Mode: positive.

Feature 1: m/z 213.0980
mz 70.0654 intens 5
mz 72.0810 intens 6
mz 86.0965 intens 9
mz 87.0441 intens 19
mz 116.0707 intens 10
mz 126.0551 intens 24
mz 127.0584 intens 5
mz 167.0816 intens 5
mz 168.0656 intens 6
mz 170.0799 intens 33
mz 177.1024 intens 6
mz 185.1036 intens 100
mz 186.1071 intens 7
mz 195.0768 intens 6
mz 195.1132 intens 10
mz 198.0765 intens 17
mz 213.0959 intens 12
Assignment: [M+H]+ of C8H12N4O3; best candidate, uncertain: CN(C=O)c1c(N)n(C)c(=O)n(C)c1=O. Likely class: Diazines. RT 0.5 min.
Assigned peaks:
- m/z 70.0654 C4H8N+
- m/z 72.0810 C4H10N+
- m/z 86.0965 C5H12N+
- m/z 87.0441 C4H7O2+
- m/z 116.0707 C5H10NO2+
- m/z 126.0551 C6H8NO2+
- m/z 170.0799 C6H10N4O2+•
- m/z 185.1036 C7H13N4O2+
- m/z 213.0959 C8H13N4O3+ (precursor)
Ranked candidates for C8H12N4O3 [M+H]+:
- CN(C=O)c1c(N)n(C)c(=O)n(C)c1=O 0.61
- other 0.39

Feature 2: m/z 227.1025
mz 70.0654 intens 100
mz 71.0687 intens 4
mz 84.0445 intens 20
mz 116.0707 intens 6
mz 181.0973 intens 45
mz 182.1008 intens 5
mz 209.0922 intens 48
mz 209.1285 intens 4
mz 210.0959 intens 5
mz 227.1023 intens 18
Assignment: Likely Cyclo(Pro-Glu), O=C(O)CCC1NC(=O)C2CCCN2C1=O or a close isomer (C10H14N2O4, [M+H]+). Likely class: Carboxylic acids and derivatives. RT 0.5 min.
Assigned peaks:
- m/z 70.0654 C4H8N+
- m/z 84.0445 C4H6NO+
- m/z 116.0707 C5H10NO2+
- m/z 181.0973 C9H13N2O2+
- m/z 209.0922 C10H13N2O3+
- m/z 227.1023 C10H15N2O4+ (precursor)
Ranked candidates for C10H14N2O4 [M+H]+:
- Cyclo(Pro-Glu), O=C(O)CCC1NC(=O)C2CCCN2C1=O 0.74
- other 0.26

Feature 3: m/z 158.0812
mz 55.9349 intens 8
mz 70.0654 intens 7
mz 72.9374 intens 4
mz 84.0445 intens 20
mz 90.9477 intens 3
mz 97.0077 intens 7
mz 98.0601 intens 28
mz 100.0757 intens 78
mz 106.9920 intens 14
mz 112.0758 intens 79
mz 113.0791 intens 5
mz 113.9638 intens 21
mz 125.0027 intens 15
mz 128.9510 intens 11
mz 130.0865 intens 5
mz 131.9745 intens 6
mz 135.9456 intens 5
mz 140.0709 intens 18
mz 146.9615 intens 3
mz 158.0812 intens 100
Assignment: C7H12NO3+; most likely C7H11NO3 as [M+H]+. No structure assigned. RT 0.5 min.
Assigned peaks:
- m/z 70.0654 C4H8N+
- m/z 84.0445 C4H6NO+
- m/z 98.0601 C5H8NO+
- m/z 100.0757 C5H10NO+
- m/z 112.0758 C6H10NO+
- m/z 130.0865 C6H12NO2+
- m/z 140.0709 C7H10NO2+
- m/z 158.0812 C7H12NO3+ (precursor)
Ranked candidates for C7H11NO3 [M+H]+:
- N-acetylproline, CC(=O)N1CCCC1C(=O)O 0.14
- other 0.86

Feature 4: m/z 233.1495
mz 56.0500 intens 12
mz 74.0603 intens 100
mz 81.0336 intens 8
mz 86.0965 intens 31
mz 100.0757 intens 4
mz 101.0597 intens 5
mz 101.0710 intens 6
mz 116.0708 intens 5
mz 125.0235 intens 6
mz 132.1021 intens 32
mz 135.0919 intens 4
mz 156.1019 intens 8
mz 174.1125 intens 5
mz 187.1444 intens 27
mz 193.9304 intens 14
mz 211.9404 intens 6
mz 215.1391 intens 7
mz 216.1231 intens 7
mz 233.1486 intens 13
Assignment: C10H21N2O4+; most likely C10H20N2O4 as [M+H]+. No structure assigned. Likely class: Carboxylic acids and derivatives. RT 0.6 min.
Assigned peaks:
- m/z 56.0500 C3H6N+
- m/z 74.0603 C3H8NO+
- m/z 81.0336 C5H5O+
- m/z 86.0965 C5H12N+
- m/z 100.0757 C5H10NO+
- m/z 101.0597 C5H9O2+
- m/z 101.0710 C4H9N2O+
- m/z 116.0708 C5H10NO2+
- m/z 125.0235 C6H5O3+
- m/z 132.1021 C6H14NO2+
- m/z 135.0919 C8H11N2+
- m/z 156.1019 C8H14NO2+
- m/z 174.1125 C8H16NO3+
- m/z 187.1444 C9H19N2O2+
- m/z 215.1391 C10H19N2O3+
- m/z 216.1231 C10H18NO4+
- m/z 233.1486 C10H21N2O4+ (precursor)
Ranked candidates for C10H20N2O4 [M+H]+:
- Threonylleucine, CC(C)CC(NC(=O)C(N)C(C)O)C(=O)O 0.30
- Thr-Ile, CCC(C)C(NC(=O)C(N)C(C)O)C(=O)O 0.10
- other 0.60

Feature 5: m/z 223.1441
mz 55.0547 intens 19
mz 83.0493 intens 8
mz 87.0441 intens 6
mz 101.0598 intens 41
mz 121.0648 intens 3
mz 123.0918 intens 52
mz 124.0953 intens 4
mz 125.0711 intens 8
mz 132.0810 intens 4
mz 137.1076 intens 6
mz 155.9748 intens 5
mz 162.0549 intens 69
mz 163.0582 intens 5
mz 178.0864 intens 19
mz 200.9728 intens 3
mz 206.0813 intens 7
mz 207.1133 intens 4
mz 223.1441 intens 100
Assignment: Ion formula probably C12H19N2O2+. RT 0.6 min.
Assigned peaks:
- m/z 55.0547 C4H7+
- m/z 83.0493 C5H7O+
- m/z 87.0441 C4H7O2+
- m/z 101.0598 C5H9O2+
- m/z 121.0648 C8H9O+
- m/z 123.0918 C7H11N2+
- m/z 125.0711 C6H9N2O+
- m/z 132.0810 C9H10N+
- m/z 137.1076 C8H13N2+
- m/z 178.0864 C10H12NO2+
- m/z 207.1133 C11H15N2O2+
- m/z 223.1441 C12H19N2O2+ (precursor)

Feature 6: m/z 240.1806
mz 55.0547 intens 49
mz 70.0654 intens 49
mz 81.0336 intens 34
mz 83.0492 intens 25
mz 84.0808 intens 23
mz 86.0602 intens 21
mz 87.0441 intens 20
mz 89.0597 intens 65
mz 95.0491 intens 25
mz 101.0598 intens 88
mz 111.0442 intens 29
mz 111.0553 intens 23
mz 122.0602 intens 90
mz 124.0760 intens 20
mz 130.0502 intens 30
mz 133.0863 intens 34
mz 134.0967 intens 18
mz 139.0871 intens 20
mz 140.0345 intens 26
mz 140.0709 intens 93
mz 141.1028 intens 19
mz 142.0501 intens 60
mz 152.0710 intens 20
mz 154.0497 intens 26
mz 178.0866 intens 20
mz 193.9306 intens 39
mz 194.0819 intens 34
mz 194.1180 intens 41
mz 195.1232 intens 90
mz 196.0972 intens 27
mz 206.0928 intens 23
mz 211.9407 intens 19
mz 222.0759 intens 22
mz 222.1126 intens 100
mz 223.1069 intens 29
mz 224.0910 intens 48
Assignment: Ion formula C10H26NO5+; adduct and structure open. A better scan would help confirm this. RT 0.6 min.

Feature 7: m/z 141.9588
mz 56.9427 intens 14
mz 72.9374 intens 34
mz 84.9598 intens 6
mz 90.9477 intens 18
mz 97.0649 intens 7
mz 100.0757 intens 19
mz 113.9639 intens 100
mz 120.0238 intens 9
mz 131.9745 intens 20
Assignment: Likely inorganic or metal-containing ion. RT 0.6 min.

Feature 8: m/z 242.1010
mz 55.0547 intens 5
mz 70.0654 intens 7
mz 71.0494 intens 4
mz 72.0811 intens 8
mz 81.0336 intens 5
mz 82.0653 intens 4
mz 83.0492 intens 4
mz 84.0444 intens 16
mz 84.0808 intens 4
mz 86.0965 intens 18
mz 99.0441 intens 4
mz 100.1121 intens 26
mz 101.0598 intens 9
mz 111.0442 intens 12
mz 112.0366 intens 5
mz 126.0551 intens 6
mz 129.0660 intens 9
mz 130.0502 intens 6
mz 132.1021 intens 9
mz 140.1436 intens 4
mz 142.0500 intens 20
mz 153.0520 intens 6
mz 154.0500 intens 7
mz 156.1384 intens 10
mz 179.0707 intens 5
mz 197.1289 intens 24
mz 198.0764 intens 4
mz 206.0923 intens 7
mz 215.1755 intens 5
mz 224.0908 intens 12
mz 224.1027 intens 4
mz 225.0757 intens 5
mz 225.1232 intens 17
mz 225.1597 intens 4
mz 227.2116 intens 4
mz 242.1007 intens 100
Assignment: C9H17NNaO5+; most likely C9H17NO5 as [M+Na]+. No structure assigned. RT 0.6 min.
Assigned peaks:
- m/z 55.0547 C4H7+
- m/z 70.0654 C4H8N+
- m/z 71.0494 C4H7O+
- m/z 72.0811 C4H10N+
- m/z 81.0336 C5H5O+
- m/z 82.0653 C5H8N+
- m/z 83.0492 C5H7O+
- m/z 84.0444 C4H6NO+
- m/z 84.0808 C5H10N+
- m/z 86.0965 C5H12N+
- m/z 99.0441 C5H7O2+
- m/z 100.1121 C6H14N+
- m/z 101.0598 C5H9O2+
- m/z 111.0442 C6H7O2+
- m/z 112.0366 C3H7NNaO2+
- m/z 126.0551 C6H8NO2+
- m/z 130.0502 C5H8NO3+
- m/z 132.1021 C6H14NO2+
- m/z 142.0500 C6H8NO3+
- m/z 153.0520 C6H10NaO3+
- m/z 154.0500 C7H8NO3+
- m/z 242.1007 C9H17NNaO5+ (precursor)
Ranked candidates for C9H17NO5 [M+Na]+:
- pantothenic acid, CC(C)(CO)C(O)C(=O)NCCC(=O)O 0.48
- other 0.52

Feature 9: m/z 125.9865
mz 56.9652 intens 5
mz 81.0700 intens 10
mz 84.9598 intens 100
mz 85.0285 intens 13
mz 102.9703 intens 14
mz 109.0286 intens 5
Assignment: Reads as calcium adduct ion (CaC3H4NO2+). RT 0.6 min.

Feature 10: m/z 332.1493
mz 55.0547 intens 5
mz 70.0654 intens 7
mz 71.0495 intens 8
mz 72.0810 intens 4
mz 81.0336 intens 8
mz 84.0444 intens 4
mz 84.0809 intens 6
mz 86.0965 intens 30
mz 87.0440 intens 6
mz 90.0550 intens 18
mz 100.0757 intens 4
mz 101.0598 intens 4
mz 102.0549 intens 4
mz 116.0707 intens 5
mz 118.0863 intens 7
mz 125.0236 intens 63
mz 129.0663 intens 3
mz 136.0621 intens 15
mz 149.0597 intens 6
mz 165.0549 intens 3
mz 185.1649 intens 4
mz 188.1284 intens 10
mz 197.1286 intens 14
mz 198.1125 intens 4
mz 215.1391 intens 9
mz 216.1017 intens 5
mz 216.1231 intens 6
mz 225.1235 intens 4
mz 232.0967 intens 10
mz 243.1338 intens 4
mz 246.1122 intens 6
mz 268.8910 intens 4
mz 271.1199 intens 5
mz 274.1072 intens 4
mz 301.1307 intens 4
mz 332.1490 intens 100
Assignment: Formula candidates: C18H22NO5+ 0.71. Under C18H22NO5+: fragment formulas: 274.1072 C15H16NO4+, 246.1122 C14H16NO3+, 232.0967 C13H14NO3+, 216.1231 C10H18NO4+, 216.1017 C13H14NO2+, 198.1125 C10H16NO3+, 165.0549 C9H9O3+, 149.0597 C9H9O2+, 125.0236 C6H5O3+, 118.0863 C5H12NO2+, 116.0707 C5H10NO2+, 102.0549 C4H8NO2+, 101.0598 C5H9O2+, 100.0757 C5H10NO+, 90.0550 C3H8NO2+, 87.0440 C4H7O2+, 86.0965 C5H12N+, 84.0809 C5H10N+, 84.0444 C4H6NO+, 81.0336 C5H5O+, 72.0810 C4H10N+, 71.0495 C4H7O+, 70.0654 C4H8N+, 55.0547 C4H7+. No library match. RT 0.6 min.

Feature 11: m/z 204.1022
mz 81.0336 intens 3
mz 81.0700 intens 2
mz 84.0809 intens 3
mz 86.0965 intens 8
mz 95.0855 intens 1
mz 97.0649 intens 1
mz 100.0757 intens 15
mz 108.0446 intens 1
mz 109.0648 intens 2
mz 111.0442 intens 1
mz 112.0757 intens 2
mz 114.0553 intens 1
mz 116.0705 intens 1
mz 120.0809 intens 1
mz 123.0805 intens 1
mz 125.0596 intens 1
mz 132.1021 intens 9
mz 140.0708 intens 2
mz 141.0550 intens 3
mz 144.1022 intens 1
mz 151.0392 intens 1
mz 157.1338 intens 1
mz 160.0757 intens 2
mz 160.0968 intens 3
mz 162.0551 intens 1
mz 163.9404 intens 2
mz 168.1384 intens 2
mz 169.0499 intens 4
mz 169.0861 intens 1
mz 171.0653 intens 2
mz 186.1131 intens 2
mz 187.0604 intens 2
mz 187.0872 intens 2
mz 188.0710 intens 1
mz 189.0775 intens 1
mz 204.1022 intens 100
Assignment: Ion formula probably C12H14NO2+. A better scan would help confirm this. RT 0.6 min.

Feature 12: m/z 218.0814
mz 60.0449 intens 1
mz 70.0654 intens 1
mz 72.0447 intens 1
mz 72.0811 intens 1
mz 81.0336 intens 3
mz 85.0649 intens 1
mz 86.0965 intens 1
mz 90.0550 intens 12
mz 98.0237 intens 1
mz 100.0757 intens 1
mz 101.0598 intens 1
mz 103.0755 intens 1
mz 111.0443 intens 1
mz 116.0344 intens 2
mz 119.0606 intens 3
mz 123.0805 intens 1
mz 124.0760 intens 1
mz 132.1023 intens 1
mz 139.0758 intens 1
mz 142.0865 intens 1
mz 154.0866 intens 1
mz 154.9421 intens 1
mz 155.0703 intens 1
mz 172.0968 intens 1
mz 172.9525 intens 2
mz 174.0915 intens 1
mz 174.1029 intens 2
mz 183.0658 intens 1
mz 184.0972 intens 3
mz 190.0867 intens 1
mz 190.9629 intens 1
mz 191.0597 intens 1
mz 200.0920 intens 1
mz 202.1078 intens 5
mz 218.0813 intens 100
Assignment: Ion formula probably C12H12NO3+. A better scan would help confirm this. RT 0.6 min.

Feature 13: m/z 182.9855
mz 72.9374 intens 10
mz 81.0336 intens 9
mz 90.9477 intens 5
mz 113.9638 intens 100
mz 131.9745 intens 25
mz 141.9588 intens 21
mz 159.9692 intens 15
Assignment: Likely inorganic or metal-containing ion. RT 0.7 min.

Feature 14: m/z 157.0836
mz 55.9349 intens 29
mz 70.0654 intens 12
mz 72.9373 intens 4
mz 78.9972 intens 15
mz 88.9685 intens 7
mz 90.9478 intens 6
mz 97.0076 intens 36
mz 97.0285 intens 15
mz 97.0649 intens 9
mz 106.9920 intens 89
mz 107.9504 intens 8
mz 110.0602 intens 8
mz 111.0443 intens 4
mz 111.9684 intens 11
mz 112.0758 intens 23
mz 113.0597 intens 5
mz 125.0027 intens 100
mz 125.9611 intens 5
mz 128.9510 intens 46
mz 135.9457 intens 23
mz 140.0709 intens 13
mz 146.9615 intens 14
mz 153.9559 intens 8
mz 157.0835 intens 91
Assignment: Low-mass fragments fit 113.0597 C6H9O2+, 112.0758 C6H10NO+, 110.0602 C6H8NO+, 97.0285 C5H5O2+. No confident formula. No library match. RT 0.7 min.

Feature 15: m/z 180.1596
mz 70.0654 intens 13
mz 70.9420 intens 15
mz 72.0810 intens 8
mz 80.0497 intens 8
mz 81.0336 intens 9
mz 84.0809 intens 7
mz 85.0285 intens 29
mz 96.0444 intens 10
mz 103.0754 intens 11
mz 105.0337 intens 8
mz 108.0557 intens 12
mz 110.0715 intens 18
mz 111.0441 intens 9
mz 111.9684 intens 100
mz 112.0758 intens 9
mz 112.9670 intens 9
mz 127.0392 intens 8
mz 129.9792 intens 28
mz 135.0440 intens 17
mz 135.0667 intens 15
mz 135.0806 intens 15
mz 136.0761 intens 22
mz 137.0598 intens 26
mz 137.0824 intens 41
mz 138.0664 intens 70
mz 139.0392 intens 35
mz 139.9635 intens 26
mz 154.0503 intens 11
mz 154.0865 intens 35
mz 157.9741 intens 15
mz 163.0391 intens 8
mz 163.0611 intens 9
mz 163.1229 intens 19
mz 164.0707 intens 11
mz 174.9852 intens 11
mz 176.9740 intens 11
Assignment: Likely inorganic or metal-containing ion. A better scan would help confirm this. RT 0.7 min.

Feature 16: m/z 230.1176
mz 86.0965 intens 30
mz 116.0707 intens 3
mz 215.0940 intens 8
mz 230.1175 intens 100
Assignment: C14H16NO2+; most likely C14H15NO2 as [M+H]+. No structure assigned. RT 0.7 min.

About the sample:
Species: Homo sapiens
Acquired on: Q Exactive
Material: stool
Method: positive mode, Q Exactive
Clinical group: schizophrenia
Data set: Schizophrenia and aging study
